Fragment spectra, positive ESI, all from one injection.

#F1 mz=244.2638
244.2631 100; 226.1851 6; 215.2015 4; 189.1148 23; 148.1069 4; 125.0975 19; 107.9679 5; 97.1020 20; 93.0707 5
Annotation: Best ion formula, uncertain: C15H34NO+. tR 287 s.

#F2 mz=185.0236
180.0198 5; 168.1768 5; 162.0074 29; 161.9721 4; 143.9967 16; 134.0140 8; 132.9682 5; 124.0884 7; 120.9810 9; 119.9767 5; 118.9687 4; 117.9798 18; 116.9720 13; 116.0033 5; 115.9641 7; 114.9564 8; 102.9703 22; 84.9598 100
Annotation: Reads as calcium adduct ion (CaC5H9N2O3+). Confidence 0.93. tR 288 s.

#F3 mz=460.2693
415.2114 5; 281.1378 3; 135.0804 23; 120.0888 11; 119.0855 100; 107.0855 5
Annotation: Ion C26H38NO6+, likely [M+NH4]+ of C26H34O6; structure open. This scan alone may not settle the call. Confidence 0.73. tR 289 s.
Peak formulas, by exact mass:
- 415.2114 C24H31O6+ (loss of C2H7N)
- 135.0804 C9H11O+
- 119.0855 C9H11+
- 107.0855 C8H11+

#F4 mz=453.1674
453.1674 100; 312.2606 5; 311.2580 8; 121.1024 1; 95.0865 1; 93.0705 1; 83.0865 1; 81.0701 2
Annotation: Best ion formula, uncertain: C24H30KO6+. This scan alone may not settle the call. tR 290 s.

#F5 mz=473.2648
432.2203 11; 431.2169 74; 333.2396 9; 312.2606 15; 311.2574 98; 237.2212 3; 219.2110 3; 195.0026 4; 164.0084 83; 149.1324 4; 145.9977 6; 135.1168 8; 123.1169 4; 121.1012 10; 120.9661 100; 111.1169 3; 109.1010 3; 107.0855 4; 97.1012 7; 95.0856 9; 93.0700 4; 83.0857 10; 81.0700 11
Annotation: Best ion formula, uncertain: C22H43NaO7P+. Another ion of the same compound would help confirm this. Confidence 0.84. tR 291 s.
Peak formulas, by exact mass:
- 431.2169 C19H37NaO7P+ (loss of C3H6)
- 333.2396 C19H34NaO3+ (loss of C3H9O4P)
- 195.0026 C3H9NaO6P+
- 149.1324 C11H17+
- 135.1168 C10H15+
- 121.1012 C9H13+
- 97.1012 C7H13+
- 95.0856 C7H11+
- 83.0857 C6H11+
- 81.0700 C6H9+

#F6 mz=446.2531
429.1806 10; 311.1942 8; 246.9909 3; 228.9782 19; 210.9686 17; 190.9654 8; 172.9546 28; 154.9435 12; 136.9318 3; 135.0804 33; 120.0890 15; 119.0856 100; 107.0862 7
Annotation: Best ion formula, uncertain: C25H36NO6+. This scan alone may not settle the call. Confidence 0.87. tR 291 s.
Peak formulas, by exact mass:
- 135.0804 C9H11O+
- 119.0856 C9H11+
- 107.0862 C8H11+

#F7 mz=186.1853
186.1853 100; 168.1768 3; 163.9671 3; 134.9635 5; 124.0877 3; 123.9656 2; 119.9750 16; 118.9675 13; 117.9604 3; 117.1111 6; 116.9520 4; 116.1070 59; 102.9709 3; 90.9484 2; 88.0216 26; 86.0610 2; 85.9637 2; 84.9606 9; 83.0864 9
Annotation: Ion C11H24NO+, likely [M+H]+ of C11H23NO; structure open. tR 291 s.

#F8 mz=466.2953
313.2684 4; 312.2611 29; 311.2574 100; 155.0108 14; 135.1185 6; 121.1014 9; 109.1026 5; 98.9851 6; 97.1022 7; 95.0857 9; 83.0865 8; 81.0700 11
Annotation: Low-mass fragments fit 121.1014 C9H13+, 95.0857 C7H11+, 81.0700 C6H9+. tR 295 s.

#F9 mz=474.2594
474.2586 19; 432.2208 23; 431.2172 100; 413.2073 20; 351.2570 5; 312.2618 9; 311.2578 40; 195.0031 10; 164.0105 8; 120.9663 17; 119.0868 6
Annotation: A weak lead: LPE 16:1, C21H42NO7P, [M+Na]+. Confidence 0.52. tR 297 s.
Peak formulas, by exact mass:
- 474.2586 C21H42NNaO7P+ (precursor)
- 431.2172 C19H37NaO7P+ (loss of C2H5N)
- 413.2073 C19H35NaO6P+ (loss of C2H7NO)
- 311.2578 C19H35O3+ (loss of C2H7NNaO4P)
- 195.0031 C3H9NaO6P+

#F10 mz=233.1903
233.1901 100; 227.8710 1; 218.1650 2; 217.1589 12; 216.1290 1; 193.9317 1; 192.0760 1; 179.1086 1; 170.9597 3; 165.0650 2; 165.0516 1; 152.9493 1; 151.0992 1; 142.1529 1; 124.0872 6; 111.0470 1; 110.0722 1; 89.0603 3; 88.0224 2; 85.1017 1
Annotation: Best ion formula, uncertain: C16H25O+. tR 300 s.

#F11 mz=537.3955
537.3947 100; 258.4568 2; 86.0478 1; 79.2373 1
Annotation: Best ion formula, uncertain: C35H53O4+. This scan alone may not settle the call. tR 301 s.

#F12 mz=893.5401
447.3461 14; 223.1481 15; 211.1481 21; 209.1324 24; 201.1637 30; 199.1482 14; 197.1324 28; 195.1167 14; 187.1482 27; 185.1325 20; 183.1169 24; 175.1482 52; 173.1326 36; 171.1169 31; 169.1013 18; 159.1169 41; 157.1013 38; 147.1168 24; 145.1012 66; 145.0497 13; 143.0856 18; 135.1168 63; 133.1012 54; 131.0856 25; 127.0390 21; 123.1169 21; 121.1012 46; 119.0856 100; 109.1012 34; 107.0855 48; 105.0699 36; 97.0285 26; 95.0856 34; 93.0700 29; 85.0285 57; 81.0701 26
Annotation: Best ion formula, uncertain: C52H77O12+. Confidence 0.70. tR 302 s.
Peak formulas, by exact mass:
- 447.3461 C28H47O4+
- 223.1481 C17H19+
- 211.1481 C16H19+
- 209.1324 C16H17+
- 201.1637 C15H21+
- 199.1482 C15H19+
- 197.1324 C15H17+
- 195.1167 C15H15+
- 187.1482 C14H19+
- 185.1325 C14H17+
- 183.1169 C14H15+
- 175.1482 C13H19+
- 173.1326 C13H17+
- 171.1169 C13H15+
- 169.1013 C13H13+
- 159.1169 C12H15+
- 157.1013 C12H13+
- 147.1168 C11H15+
- 145.1012 C11H13+
- 145.0497 C6H9O4+
- 143.0856 C11H11+
- 135.1168 C10H15+
- 133.1012 C10H13+
- 131.0856 C10H11+
- 127.0390 C6H7O3+
- 123.1169 C9H15+
- 121.1012 C9H13+
- 119.0856 C9H11+
- 109.1012 C8H13+
- 107.0855 C8H11+
- 105.0699 C8H9+
- 97.0285 C5H5O2+
- 95.0856 C7H11+
- 93.0700 C7H9+
- 85.0285 C4H5O2+
- 81.0701 C6H9+

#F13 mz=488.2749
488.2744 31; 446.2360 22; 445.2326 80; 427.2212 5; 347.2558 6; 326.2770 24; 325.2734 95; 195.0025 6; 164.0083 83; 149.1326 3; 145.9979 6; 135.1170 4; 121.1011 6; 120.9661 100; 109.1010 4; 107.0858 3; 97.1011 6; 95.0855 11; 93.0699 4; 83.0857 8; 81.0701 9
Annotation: The ion is C22H44NNaO7P+. Likely class: Glycerophospholipids. Confidence 0.98. tR 302 s.
Peak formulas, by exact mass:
- 488.2744 C22H44NNaO7P+ (precursor)
- 445.2326 C20H39NaO7P+ (loss of C2H5N)
- 427.2212 C20H37NaO6P+ (loss of C2H7NO)
- 347.2558 C20H36NaO3+ (loss of C2H8NO4P)
- 325.2734 C20H37O3+ (loss of C2H7NNaO4P)
- 195.0025 C3H9NaO6P+
- 164.0083 C2H8NNaO4P+
- 145.9979 C2H6NNaO3P+
- 135.1170 C10H15+
- 121.1011 C9H13+
- 109.1010 C8H13+
- 97.1011 C7H13+
- 95.0855 C7H11+
- 93.0699 C7H9+
- 83.0857 C6H11+
- 81.0701 C6H9+

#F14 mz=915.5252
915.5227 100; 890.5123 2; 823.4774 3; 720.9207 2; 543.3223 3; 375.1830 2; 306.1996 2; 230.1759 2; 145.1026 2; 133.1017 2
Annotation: Ion C52H76NaO12+, likely [M+Na]+ of C52H76O12; structure open. Another ion of the same compound would help confirm this. Confidence 0.82. tR 303 s.
Peak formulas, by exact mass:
- 915.5227 C52H76NaO12+ (precursor)
- 890.5123 C50H75NaO12+•
- 543.3223 C37H44NaO2+
- 306.1996 C22H26O+•
- 133.1017 C10H13+

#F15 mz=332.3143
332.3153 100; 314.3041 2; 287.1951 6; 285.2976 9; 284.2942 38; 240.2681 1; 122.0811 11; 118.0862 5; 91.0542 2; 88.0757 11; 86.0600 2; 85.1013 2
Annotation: Ion C19H42NO3+, likely [M+H]+ of C19H41NO3; structure open. Confidence 0.77. tR 304 s.
Peak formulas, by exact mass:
- 332.3153 C19H42NO3+ (precursor)
- 314.3041 C19H40NO2+ (loss of H2O)
- 284.2942 C18H38NO+ (loss of CH4O2)
- 122.0811 C4H12NO3+
- 118.0862 C5H12NO2+
- 91.0542 C7H7+
- 88.0757 C4H10NO+
- 86.0600 C4H8NO+
Structure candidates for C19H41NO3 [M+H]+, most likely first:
- CCCCCCCCCCCCCCC[N+]([O-])(CCO)CCO (in silico), p=20%
- none of these, p=80%

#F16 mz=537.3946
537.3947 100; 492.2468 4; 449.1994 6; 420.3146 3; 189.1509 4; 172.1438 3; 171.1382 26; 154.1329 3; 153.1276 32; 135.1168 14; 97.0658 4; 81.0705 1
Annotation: Best ion formula, uncertain: C35H53O4+. This scan alone may not settle the call. Confidence 0.73. tR 307 s.
Peak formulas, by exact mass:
- 537.3947 C35H53O4+ (precursor)
- 171.1382 C10H19O2+
- 153.1276 C10H17O+
- 135.1168 C10H15+
- 97.0658 C6H9O+

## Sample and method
Species: Zea mays with Bacillus subtilis
Mass spectrometer: Q-Exactive
Preparation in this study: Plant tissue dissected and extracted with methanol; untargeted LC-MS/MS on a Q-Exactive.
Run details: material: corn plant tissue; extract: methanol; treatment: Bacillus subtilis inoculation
Title: Corn-Bacillus Interaction V
MassIVE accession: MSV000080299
